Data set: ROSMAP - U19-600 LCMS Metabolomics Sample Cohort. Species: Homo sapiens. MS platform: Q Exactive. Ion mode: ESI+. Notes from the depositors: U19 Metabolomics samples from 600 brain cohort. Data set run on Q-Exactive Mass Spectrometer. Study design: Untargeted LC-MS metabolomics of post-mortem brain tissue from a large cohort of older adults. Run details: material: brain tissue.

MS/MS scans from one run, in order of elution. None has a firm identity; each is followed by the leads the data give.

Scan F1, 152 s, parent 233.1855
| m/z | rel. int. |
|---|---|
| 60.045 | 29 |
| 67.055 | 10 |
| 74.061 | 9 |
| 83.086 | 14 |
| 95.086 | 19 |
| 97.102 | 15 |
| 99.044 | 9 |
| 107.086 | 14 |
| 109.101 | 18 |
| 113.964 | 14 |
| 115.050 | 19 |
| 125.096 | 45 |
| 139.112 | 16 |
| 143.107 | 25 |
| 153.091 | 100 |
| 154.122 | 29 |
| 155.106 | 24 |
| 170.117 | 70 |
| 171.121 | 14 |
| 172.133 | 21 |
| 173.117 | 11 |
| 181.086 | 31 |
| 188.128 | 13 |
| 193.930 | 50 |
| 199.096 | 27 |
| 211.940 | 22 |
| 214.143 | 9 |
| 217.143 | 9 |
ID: Ion formula probably C11H25N2O3+. Confidence 0.70.
Peak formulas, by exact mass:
  188.128 C9H18NO3+
  173.117 C9H17O3+
  172.133 C9H18NO2+
  170.117 C9H16NO2+
  155.106 C9H15O2+
  154.122 C9H16NO+
  143.107 C8H15O2+
  139.112 C9H15O+
  125.096 C8H13O+
  115.050 C4H7N2O2+
  109.101 C8H13+
  107.086 C8H11+
  99.044 C5H7O2+
  97.102 C7H13+
  95.086 C7H11+
  83.086 C6H11+
  74.061 C3H8NO+
  67.055 C5H7+
  60.045 C2H6NO+

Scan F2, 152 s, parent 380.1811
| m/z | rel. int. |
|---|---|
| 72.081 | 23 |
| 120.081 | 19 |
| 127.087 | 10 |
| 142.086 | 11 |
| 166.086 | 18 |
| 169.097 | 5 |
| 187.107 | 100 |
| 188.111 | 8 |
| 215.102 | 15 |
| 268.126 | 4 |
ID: [M+H]+ of C18H25N3O6; a weak lead is Asp-Val-Phe, CC(C)C(NC(=O)C(N)CC(=O)O)C(=O)NC(Cc1ccccc1)C(=O)O or something close to it. Likely class: Polypeptides. Confidence 0.68.
Peak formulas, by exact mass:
  215.102 C9H15N2O4+
  187.107 C8H15N2O3+
  169.097 C8H13N2O2+
  166.086 C9H12NO2+
  142.086 C7H12NO2+
  127.087 C6H11N2O+
  120.081 C8H10N+
  72.081 C4H10N+
Candidates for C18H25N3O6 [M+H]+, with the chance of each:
  0.68 Asp-Val-Phe, CC(C)C(NC(=O)C(N)CC(=O)O)C(=O)NC(Cc1ccccc1)C(=O)O
  0.32 other

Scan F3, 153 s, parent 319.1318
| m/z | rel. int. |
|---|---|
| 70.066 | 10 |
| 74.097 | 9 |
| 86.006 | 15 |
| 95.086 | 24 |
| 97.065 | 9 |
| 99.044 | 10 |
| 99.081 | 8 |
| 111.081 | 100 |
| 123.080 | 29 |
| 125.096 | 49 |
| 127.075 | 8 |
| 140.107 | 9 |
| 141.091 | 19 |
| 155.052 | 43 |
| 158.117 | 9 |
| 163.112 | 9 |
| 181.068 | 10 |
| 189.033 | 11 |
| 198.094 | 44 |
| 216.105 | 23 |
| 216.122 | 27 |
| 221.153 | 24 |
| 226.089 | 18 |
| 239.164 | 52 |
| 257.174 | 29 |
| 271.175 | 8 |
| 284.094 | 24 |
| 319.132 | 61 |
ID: Ion formula probably C13H23N2O5S+. Confidence 0.61.
Peak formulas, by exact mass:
  319.132 C13H23N2O5S+ (precursor)
  284.094 C13H18NO4S+
  226.089 C11H16NO2S+
  216.122 C10H18NO4+
  216.105 C10H18NO2S+
  198.094 C10H16NOS+
  189.033 C6H9N2O3S+
  181.068 C10H13OS+
  163.112 C11H15O+
  158.117 C8H16NO2+
  155.052 C8H11OS+
  141.091 C8H13O2+
  140.107 C8H14NO+
  127.075 C7H11O2+
  125.096 C8H13O+
  123.080 C8H11O+
  111.081 C7H11O+
  99.081 C6H11O+
  99.044 C5H7O2+
  97.065 C6H9O+
  95.086 C7H11+
  86.006 C3H4NS+
  74.097 C4H12N+
  70.066 C4H8N+
Candidates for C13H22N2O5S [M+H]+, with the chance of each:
  0.12 O=C(O)CCCCCCC1NC(C(=O)NCC(=O)O)CS1 (in silico)
  0.88 other

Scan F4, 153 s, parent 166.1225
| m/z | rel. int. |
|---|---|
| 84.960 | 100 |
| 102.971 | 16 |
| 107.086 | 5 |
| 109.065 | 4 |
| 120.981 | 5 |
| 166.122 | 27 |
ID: Ion formula C10H16NO+; adduct and structure open. Some main peaks are unassigned, so the spectrum may be mixed.

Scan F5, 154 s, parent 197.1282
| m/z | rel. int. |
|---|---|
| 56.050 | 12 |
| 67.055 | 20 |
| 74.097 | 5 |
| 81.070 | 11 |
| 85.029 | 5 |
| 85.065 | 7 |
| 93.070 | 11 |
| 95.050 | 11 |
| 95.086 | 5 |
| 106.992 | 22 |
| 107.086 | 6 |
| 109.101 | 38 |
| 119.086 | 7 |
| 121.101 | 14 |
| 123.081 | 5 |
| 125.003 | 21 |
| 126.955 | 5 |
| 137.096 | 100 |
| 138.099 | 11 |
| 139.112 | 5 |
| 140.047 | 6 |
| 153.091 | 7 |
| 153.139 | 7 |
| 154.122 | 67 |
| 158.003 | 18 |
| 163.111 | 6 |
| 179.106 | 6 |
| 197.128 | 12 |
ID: Ion formula probably C10H17N2O2+. Confidence 0.76.
Peak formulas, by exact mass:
  197.128 C10H17N2O2+ (precursor)
  154.122 C9H16NO+
  153.139 C9H17N2+
  153.091 C9H13O2+
  139.112 C9H15O+
  137.096 C9H13O+
  123.081 C8H11O+
  121.101 C9H13+
  119.086 C9H11+
  109.101 C8H13+
  107.086 C8H11+
  95.086 C7H11+
  95.050 C6H7O+
  93.070 C7H9+
  85.065 C5H9O+
  85.029 C4H5O2+
  81.070 C6H9+
  74.097 C4H12N+
  67.055 C5H7+
  56.050 C3H6N+

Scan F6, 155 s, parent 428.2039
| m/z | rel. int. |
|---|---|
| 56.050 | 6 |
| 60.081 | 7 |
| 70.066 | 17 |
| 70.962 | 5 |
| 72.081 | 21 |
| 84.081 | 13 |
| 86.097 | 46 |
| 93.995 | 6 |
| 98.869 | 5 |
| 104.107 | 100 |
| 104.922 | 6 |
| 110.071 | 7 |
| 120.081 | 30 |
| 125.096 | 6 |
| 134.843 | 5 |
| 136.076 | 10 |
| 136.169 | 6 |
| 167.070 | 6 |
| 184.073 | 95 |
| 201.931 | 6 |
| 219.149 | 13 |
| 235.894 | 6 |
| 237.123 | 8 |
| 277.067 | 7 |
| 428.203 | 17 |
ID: Likely the lipid LPC 9:1;O2 (C17H34NO9P, [M+H]+). Confidence 0.74.
Peak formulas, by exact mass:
  428.203 C17H35NO9P+ (precursor)
  277.067 C7H18O9P+
  184.073 C5H15NO4P+
  167.070 C9H11O3+
  136.076 C8H10NO+
  125.096 C8H13O+
  120.081 C8H10N+
  104.107 C5H14NO+
  86.097 C5H12N+
  84.081 C5H10N+
  72.081 C4H10N+
  70.066 C4H8N+
  60.081 C3H10N+
  56.050 C3H6N+

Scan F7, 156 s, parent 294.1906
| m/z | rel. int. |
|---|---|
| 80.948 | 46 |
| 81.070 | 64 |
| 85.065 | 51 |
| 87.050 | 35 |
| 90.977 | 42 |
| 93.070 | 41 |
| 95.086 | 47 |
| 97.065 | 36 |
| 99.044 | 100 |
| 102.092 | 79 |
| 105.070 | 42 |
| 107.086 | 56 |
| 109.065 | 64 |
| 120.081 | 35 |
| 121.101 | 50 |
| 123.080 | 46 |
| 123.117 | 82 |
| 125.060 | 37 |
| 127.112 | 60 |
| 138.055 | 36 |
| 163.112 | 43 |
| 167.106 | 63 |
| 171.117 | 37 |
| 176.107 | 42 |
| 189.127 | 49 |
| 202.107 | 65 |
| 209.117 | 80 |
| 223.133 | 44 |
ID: Ion formula probably C13H28NO6+. This scan alone may not settle the call. Confidence 0.81.
Peak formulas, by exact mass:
  223.133 C13H19O3+
  209.117 C12H17O3+
  176.107 C11H14NO+
  167.106 C10H15O2+
  163.112 C11H15O+
  127.112 C8H15O+
  125.060 C7H9O2+
  123.117 C9H15+
  123.080 C8H11O+
  121.101 C9H13+
  109.065 C7H9O+
  107.086 C8H11+
  105.070 C8H9+
  99.044 C5H7O2+
  97.065 C6H9O+
  95.086 C7H11+
  93.070 C7H9+
  85.065 C5H9O+
  81.070 C6H9+

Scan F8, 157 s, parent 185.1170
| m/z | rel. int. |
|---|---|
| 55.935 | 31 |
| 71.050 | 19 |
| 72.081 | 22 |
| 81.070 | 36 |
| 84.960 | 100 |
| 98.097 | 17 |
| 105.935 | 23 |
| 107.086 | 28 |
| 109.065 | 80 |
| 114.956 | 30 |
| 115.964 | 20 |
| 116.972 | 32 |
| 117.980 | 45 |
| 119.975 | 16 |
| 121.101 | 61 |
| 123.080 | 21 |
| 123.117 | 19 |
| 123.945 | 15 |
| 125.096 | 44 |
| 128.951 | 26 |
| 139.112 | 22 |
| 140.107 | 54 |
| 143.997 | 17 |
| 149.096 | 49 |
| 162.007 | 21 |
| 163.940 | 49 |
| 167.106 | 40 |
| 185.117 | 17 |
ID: Mass differences fit H2O to 167.106, 2 H2O to 149.096, C2H4O2 to 125.096, CH2O2 + H2O to 121.101. Small ions: 140.107 C8H14NO+, 139.112 C9H15O+, 125.096 C8H13O+, 123.117 C9H15+, 123.080 C8H11O+, 121.101 C9H13+, 109.065 C7H9O+, 107.086 C8H11+.

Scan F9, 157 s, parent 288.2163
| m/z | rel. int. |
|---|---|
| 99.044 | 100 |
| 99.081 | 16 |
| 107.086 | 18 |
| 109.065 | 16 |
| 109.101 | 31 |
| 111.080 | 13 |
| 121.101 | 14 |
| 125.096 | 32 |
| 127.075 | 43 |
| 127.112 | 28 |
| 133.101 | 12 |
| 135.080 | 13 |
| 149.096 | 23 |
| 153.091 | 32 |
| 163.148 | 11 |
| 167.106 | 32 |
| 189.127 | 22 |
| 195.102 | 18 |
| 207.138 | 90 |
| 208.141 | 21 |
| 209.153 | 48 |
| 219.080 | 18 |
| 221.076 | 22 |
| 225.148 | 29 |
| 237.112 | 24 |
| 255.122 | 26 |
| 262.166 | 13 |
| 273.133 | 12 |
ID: C15H30NO4+; most likely C15H26O4 as [M+NH4]+. No structure assigned. Confidence 0.80.
Peak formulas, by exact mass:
  225.148 C13H21O3+
  209.153 C13H21O2+
  207.138 C13H19O2+
  189.127 C13H17O+
  163.148 C12H19+
  153.091 C9H13O2+
  149.096 C10H13O+
  135.080 C9H11O+
  133.101 C10H13+
  127.112 C8H15O+
  127.075 C7H11O2+
  125.096 C8H13O+
  121.101 C9H13+
  111.080 C7H11O+
  109.101 C8H13+
  109.065 C7H9O+
  107.086 C8H11+
  99.081 C6H11O+
  99.044 C5H7O2+

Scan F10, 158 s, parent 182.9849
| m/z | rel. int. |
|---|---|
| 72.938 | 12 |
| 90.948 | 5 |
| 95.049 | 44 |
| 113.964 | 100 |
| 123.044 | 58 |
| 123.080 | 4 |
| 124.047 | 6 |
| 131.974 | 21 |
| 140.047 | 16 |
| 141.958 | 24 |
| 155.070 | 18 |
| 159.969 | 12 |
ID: Reads as iron adduct ion (FeC5H7N2O2+). Confidence 0.88.

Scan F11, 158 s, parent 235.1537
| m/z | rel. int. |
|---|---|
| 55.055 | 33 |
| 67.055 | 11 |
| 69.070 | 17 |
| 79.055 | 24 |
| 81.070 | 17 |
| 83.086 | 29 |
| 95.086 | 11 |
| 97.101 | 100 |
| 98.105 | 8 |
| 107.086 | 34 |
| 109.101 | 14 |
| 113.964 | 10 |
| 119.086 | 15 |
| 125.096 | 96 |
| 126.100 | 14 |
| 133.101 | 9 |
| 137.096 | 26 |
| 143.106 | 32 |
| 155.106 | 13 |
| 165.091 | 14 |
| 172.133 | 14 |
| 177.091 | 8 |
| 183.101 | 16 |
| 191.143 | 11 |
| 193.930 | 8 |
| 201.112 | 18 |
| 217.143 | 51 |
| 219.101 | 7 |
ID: A weak lead: MG 8:0;O, C11H22O5, [M+H]+. Confidence 0.80.
Peak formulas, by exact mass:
  217.143 C11H21O4+
  201.112 C10H17O4+
  183.101 C10H15O3+
  165.091 C10H13O2+
  155.106 C9H15O2+
  143.106 C8H15O2+
  137.096 C9H13O+
  133.101 C10H13+
  125.096 C8H13O+
  119.086 C9H11+
  109.101 C8H13+
  107.086 C8H11+
  97.101 C7H13+
  95.086 C7H11+
  83.086 C6H11+
  81.070 C6H9+
  79.055 C6H7+
  69.070 C5H9+
  67.055 C5H7+
  55.055 C4H7+

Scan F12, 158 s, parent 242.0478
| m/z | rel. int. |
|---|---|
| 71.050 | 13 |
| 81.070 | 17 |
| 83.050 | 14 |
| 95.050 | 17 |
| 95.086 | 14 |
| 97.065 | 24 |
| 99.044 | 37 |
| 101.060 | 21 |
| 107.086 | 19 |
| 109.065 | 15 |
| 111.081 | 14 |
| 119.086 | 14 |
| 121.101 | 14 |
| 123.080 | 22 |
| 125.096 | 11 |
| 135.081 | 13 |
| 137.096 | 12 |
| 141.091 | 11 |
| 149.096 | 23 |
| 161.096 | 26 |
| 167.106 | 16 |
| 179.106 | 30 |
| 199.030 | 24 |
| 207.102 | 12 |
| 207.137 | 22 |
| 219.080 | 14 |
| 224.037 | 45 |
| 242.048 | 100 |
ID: C10H12NO4S+; most likely C10H11NO4S as [M+H]+. No structure assigned. This scan alone may not settle the call. Confidence 0.81.
Peak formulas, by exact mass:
  242.048 C10H12NO4S+ (precursor)
  224.037 C10H10NO3S+
  199.030 C8H9NO3S+•
  135.081 C9H11O+
  123.080 C8H11O+
  119.086 C9H11+
  111.081 C7H11O+
  109.065 C7H9O+
  107.086 C8H11+
  101.060 C5H9O2+
  99.044 C5H7O2+
  97.065 C6H9O+
  95.086 C7H11+
  95.050 C6H7O+
  83.050 C5H7O+
  81.070 C6H9+
  71.050 C4H7O+

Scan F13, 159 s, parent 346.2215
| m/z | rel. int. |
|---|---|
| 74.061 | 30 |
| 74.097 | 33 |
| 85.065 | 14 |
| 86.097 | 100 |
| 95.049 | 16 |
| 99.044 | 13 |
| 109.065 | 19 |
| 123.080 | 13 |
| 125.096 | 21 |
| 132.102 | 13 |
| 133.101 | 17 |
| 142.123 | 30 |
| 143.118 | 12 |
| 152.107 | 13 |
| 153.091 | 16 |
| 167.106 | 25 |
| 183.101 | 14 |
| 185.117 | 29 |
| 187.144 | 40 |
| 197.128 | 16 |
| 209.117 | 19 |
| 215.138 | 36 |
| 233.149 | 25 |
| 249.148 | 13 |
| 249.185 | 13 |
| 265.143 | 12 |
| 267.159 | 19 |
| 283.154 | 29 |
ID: Ion formula probably C17H32NO6+. This scan alone may not settle the call. Confidence 0.76.
Peak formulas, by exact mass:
  283.154 C15H23O5+
  267.159 C15H23O4+
  265.143 C15H21O4+
  249.185 C16H25O2+
  249.148 C15H21O3+
  185.117 C10H17O3+
  183.101 C10H15O3+
  167.106 C10H15O2+
  153.091 C9H13O2+
  152.107 C9H14NO+
  133.101 C10H13+
  125.096 C8H13O+
  123.080 C8H11O+
  109.065 C7H9O+
  99.044 C5H7O2+
  95.049 C6H7O+
  85.065 C5H9O+

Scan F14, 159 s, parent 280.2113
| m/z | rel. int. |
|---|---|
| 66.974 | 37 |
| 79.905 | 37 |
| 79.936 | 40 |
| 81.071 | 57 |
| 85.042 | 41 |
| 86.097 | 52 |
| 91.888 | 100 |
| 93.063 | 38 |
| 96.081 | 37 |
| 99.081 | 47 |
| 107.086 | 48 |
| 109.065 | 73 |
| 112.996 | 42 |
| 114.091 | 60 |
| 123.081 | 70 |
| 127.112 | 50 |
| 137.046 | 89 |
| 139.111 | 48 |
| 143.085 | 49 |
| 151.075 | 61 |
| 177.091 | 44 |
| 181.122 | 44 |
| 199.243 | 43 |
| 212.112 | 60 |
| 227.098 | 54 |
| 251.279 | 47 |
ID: Ion formula probably C13H30NO5+. Another ion of the same compound would help confirm this. Confidence 0.84.
Peak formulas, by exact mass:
  181.122 C11H17O2+
  151.075 C9H11O2+
  143.085 C11H11+
  139.111 C9H15O+
  127.112 C8H15O+
  123.081 C8H11O+
  114.091 C6H12NO+
  109.065 C7H9O+
  107.086 C8H11+
  99.081 C6H11O+
  96.081 C6H10N+
  86.097 C5H12N+
  81.071 C6H9+

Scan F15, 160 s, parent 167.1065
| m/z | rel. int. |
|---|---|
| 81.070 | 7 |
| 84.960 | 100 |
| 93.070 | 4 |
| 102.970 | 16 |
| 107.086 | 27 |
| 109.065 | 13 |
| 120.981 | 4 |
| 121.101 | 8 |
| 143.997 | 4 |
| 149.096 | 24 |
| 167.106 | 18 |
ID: C10H15O2+; most likely C10H14O2 as [M+H]+. No structure assigned.

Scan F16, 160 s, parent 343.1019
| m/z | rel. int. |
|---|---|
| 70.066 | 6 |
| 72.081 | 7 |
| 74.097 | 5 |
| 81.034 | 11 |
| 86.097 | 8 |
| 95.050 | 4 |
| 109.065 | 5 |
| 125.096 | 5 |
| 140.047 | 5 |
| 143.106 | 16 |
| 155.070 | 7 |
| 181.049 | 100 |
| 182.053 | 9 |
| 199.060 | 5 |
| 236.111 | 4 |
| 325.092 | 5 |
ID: C15H19O9+; most likely C15H18O9 as [M+H]+. No structure assigned. Confidence 0.79.
Peak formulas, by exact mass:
  325.092 C15H17O8+
  199.060 C9H11O5+
  181.049 C9H9O4+
  155.070 C8H11O3+
  143.106 C8H15O2+
  125.096 C8H13O+
  109.065 C7H9O+
  95.050 C6H7O+
  81.034 C5H5O+

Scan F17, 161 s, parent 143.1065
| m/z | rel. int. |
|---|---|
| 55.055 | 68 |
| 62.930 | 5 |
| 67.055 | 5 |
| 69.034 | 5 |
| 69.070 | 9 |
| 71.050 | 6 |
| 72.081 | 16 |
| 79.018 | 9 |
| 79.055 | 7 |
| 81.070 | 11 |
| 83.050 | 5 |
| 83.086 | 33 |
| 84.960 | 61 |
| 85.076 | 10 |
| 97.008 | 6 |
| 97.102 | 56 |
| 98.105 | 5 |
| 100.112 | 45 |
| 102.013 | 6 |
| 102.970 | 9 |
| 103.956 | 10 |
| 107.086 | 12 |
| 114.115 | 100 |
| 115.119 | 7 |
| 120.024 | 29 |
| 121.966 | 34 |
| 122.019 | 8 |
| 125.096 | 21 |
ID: Ion formula C8H15O2+; adduct and structure open. Possibly formed in the source. Some main peaks are unassigned, so the spectrum may be mixed.

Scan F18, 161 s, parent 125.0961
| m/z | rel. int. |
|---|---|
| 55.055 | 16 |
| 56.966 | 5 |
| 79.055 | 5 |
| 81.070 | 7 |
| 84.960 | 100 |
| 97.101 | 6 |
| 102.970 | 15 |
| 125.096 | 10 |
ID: Ion formula probably C8H13O+. Possibly formed in the source. Some main peaks are unassigned, so the spectrum may be mixed.

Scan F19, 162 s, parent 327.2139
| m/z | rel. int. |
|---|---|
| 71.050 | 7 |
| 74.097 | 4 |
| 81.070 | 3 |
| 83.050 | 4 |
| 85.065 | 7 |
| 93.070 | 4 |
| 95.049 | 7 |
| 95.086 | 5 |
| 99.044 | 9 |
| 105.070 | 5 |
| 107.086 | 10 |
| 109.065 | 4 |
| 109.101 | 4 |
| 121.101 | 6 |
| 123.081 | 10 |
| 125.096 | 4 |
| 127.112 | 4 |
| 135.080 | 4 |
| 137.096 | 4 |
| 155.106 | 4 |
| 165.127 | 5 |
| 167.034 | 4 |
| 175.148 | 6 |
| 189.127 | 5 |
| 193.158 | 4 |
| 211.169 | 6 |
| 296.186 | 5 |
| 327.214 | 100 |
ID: Small ions: 127.112 C8H15O+, 125.096 C8H13O+, 123.081 C8H11O+, 121.101 C9H13+, 109.101 C8H13+, 109.065 C7H9O+, 107.086 C8H11+, 105.070 C8H9+, 99.044 C5H7O2+, 95.086 C7H11+, 95.049 C6H7O+, 93.070 C7H9+, 85.065 C5H9O+, 83.050 C5H7O+.
